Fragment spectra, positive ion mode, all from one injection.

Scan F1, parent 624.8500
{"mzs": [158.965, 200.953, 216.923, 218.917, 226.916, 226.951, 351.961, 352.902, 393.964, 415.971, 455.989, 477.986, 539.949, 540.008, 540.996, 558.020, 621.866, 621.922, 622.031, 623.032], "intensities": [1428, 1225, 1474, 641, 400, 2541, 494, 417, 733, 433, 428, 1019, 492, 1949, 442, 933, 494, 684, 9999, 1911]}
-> Reads as inorganic or metal-containing ion. A better scan would help confirm this. Estimated probability 0.73. tR 556 s.

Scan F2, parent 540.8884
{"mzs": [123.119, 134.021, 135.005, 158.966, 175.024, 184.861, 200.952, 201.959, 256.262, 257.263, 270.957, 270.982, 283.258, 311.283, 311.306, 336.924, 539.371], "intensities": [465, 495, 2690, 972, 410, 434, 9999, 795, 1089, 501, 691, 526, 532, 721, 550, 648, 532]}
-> Reads as inorganic or metal-containing ion. Estimated probability 0.80. tR 576 s.

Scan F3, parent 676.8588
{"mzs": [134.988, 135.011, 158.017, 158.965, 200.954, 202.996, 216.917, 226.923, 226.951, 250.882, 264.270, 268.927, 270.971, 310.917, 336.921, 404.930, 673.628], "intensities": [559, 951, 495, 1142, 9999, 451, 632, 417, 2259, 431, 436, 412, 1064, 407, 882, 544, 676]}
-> Reads as inorganic or metal-containing ion. Estimated probability 0.80. tR 586 s.

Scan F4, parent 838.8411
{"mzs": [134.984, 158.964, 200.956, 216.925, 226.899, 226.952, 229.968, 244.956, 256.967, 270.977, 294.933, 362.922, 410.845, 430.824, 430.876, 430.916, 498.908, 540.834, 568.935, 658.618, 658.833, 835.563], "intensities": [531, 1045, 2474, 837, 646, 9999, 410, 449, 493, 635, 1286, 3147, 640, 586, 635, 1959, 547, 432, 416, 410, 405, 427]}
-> Likely salt cluster ion: C12H12O24Na13+. Estimated probability 0.71. tR 551 s.

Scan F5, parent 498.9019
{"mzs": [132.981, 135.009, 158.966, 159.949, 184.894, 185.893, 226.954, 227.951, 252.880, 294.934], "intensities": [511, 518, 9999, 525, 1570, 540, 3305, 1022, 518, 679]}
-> Reads as inorganic or metal-containing ion. A better scan would help confirm this. Estimated probability 0.78. tR 544 s.

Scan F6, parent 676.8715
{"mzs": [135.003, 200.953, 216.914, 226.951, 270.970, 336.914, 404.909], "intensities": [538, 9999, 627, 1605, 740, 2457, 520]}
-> Reads as inorganic or metal-containing ion. Estimated probability 0.80. tR 552 s.

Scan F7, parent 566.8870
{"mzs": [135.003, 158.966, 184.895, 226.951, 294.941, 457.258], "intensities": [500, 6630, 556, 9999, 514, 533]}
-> Reads as inorganic or metal-containing ion. Estimated probability 0.80. tR 564 s.

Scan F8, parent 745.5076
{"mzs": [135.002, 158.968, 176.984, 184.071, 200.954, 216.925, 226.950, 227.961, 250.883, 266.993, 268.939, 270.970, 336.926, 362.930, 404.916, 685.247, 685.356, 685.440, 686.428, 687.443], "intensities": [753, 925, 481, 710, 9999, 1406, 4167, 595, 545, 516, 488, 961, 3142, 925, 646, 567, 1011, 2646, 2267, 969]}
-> Ion formula probably C39H74N2O9P+. A better scan would help confirm this. Estimated probability 0.78. tR 590 s.
Peak assignments: m/z 135.002 C2H3N2O5+ | m/z 685.440 C37H66O9P+ loss of C2H8N2

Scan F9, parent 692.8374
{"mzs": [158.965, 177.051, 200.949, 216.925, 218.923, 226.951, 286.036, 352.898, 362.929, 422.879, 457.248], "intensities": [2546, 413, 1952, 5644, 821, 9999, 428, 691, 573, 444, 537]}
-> Reads as inorganic or metal-containing ion. Estimated probability 0.80. tR 564 s.

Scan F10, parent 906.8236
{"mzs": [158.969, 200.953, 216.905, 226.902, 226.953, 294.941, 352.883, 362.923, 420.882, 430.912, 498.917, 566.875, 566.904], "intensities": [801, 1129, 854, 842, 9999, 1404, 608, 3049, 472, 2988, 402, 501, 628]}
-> Likely salt cluster ion: C13H13O26Na14+. A better scan would help confirm this. Estimated probability 0.88. tR 579 s.

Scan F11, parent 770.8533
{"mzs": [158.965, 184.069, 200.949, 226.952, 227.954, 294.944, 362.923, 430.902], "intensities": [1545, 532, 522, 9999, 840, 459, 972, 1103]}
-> Likely salt cluster ion: C11H7O18F6Na10+. Estimated probability 0.90. tR 585 s.

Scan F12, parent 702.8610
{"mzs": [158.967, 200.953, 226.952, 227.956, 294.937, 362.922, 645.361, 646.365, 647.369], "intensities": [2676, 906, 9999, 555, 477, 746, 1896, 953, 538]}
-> Likely salt cluster ion: C7H14O21P2Na9+. A better scan would help confirm this. Estimated probability 0.80. tR 574 s.

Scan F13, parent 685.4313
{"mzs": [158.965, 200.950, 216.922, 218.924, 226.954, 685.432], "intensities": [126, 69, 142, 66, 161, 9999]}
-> The ion is C42H63NaO4P+. This ion alone may not settle the call. tR 588 s.

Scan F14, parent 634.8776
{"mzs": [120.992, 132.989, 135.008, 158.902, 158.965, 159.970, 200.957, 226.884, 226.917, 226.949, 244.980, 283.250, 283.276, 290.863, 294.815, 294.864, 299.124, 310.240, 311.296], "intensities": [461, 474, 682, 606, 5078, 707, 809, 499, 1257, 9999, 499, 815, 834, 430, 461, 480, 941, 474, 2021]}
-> Reads as inorganic or metal-containing ion. Estimated probability 0.80. tR 551 s.

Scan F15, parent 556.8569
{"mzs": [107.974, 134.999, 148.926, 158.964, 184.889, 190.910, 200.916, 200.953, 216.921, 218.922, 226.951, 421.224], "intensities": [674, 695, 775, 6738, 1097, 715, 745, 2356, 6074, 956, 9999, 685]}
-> Reads as inorganic or metal-containing ion. Estimated probability 0.80. tR 589 s.

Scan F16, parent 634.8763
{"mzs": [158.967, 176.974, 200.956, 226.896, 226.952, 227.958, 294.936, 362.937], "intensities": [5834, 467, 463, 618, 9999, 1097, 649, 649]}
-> Reads as inorganic or metal-containing ion. Estimated probability 0.80. tR 582 s.

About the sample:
MS platform: maXis
Method: positive mode LC-MS/MS, maXis
Run type: blank
Data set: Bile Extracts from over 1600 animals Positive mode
